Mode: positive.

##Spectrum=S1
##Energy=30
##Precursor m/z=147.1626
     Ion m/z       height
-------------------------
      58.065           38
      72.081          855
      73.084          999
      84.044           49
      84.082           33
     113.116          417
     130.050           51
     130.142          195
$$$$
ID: Fragments with one fitting formula: 72.081 C4H10N+. The spectrum may be mixed. Retention time: 614 s.

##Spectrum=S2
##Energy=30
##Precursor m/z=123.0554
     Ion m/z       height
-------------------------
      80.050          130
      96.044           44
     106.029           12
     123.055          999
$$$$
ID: Likely Nicotinamide, NC(=O)c1cccnc1 (C6H6N2O, [M+H]+). Likely class: Pyridines and derivatives. Retention time: 614 s.
Annotated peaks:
m/z 123.055 C6H7N2O+ precursor
m/z 106.029 C6H4NO+ (NH3 lost)
m/z 96.044 C5H6NO+ (HCN lost)
m/z 80.050 C5H6N+ (HNCO lost)
Chance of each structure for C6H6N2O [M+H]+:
75% Nicotinamide, NC(=O)c1cccnc1
25% not listed

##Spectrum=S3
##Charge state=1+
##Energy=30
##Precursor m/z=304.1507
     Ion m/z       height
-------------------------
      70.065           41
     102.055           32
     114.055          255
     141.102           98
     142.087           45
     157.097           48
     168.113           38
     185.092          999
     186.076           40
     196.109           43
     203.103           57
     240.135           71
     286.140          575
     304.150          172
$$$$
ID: Likely Nicotianamine, NC(CCNC(CCN1CCC1C(=O)O)C(=O)O)C(=O)O (C12H21N3O6, [M+H]+). Likely class: Carboxylic acids and derivatives. Retention time: 615 s.
Annotated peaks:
m/z 304.150 C12H22N3O6+ precursor
m/z 286.140 C12H20N3O5+ (H2O lost)
m/z 240.135 C11H18N3O3+ (CH2O2 + H2O lost)
m/z 203.103 C8H15N2O4+
m/z 196.109 C9H14N3O2+
m/z 185.092 C8H13N2O3+
m/z 157.097 C7H13N2O2+
m/z 142.087 C7H12NO2+
m/z 141.102 C7H13N2O+
m/z 114.055 C5H8NO2+
m/z 70.065 C4H8N+
Chance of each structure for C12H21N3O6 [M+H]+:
76% Nicotianamine, NC(CCNC(CCN1CCC1C(=O)O)C(=O)O)C(=O)O
24% not listed

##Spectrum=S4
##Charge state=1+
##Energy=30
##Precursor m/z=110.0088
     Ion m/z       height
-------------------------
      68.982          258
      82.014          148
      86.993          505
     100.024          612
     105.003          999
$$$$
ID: Probably not a sample metabolite as such: magnesium adduct ion, MgC3H4NO2+. Retention time: 615 s.

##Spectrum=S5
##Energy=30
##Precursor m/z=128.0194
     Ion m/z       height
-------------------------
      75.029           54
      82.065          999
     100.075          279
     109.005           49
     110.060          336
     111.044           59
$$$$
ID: Likely inorganic or metal-containing ion. This scan alone may not settle the call. Retention time: 615 s.

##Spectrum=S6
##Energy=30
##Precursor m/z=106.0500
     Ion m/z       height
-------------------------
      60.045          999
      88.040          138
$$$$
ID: Tentatively SERINE, NC(CO)C(=O)O (C3H7NO3, [M+H]+). Retention time: 616 s.
Annotated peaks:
m/z 88.040 C3H6NO2+ (H2O lost)
m/z 60.045 C2H6NO+ (CH2O2 lost)
Chance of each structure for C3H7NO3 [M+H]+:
62% SERINE, NC(CO)C(=O)O
38% not listed

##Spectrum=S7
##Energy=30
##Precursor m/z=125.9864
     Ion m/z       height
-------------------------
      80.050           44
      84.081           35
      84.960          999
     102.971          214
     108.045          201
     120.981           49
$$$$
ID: Probably not a sample metabolite as such: calcium adduct ion, CaC3H4NO2+. Retention time: 616 s.

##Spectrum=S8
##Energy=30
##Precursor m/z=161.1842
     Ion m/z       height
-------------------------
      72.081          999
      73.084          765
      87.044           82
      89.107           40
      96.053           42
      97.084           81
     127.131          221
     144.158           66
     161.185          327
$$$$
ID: Likely sym-homospermidine, NCCCCNCCCCN (C8H21N3, [M+H]+). The selected precursor is its M+1 isotope peak. Retention time: 616 s.

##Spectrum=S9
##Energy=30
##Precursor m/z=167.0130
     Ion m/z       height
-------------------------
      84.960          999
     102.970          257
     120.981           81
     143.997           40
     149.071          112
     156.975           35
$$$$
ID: Likely inorganic or metal-containing ion. Retention time: 616 s.

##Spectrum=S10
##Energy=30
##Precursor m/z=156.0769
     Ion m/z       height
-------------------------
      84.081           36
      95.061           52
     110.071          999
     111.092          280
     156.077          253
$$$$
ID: Likely histidine, NC(Cc1c[nH]cn1)C(=O)O (C6H9N3O2, [M+H]+). Retention time: 617 s.
Annotated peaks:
m/z 156.077 C6H10N3O2+ precursor
m/z 110.071 C5H8N3+ histidine immonium
m/z 95.061 C5H7N2+ (CH3NO2 lost)
Chance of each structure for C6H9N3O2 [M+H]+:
78% histidine, NC(Cc1c[nH]cn1)C(=O)O
22% not listed

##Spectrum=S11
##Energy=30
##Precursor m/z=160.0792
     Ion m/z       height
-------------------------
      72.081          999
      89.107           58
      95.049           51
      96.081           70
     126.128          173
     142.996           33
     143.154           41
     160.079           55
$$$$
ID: Likely 6-methylsulfinylhexanenitrile, C[S+]([O-])CCCCCC#N (C7H13NOS, [M+H]+). The spectrum may be mixed. Retention time: 617 s.
Annotated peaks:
m/z 160.079 C7H14NOS+ precursor
m/z 96.081 C6H10N+ (CH4OS lost)
m/z 95.049 C6H7O+ (CH7NS lost)
m/z 72.081 C4H10N+ (C3H4OS lost)
Chance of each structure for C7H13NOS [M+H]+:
71% 6-methylsulfinylhexanenitrile, C[S+]([O-])CCCCCC#N
29% not listed

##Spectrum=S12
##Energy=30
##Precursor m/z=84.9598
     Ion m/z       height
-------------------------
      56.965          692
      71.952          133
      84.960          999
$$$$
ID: Likely inorganic or metal-containing ion. Retention time: 618 s.

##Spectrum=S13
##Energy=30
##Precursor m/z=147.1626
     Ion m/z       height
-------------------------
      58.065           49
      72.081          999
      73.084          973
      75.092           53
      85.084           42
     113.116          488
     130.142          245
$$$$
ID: Fragments with one fitting formula: 75.092 C3H11N2+. The spectrum may be mixed. Retention time: 618 s.

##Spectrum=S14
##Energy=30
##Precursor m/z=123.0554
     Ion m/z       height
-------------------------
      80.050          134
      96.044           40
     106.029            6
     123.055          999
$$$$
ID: Likely Nicotinamide, NC(=O)c1cccnc1 (C6H6N2O, [M+H]+). Retention time: 618 s.
Annotated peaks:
m/z 123.055 C6H7N2O+ precursor
m/z 106.029 C6H4NO+ (NH3 lost)
m/z 96.044 C5H6NO+ (HCN lost)
m/z 80.050 C5H6N+ (HNCO lost)
Chance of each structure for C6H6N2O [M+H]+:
75% Nicotinamide, NC(=O)c1cccnc1
25% not listed

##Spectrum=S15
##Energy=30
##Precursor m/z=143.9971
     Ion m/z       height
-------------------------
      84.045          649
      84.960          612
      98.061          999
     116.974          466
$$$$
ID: Likely inorganic or metal-containing ion. This scan alone may not settle the call. Retention time: 618 s.

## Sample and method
Source: Arabidopsis thaliana
Instrument: Thermo Q Exactive HF hybrid Orbitrap
Run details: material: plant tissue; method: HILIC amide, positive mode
Dataset: Arabidopsis Nit1 knockout metabolomics
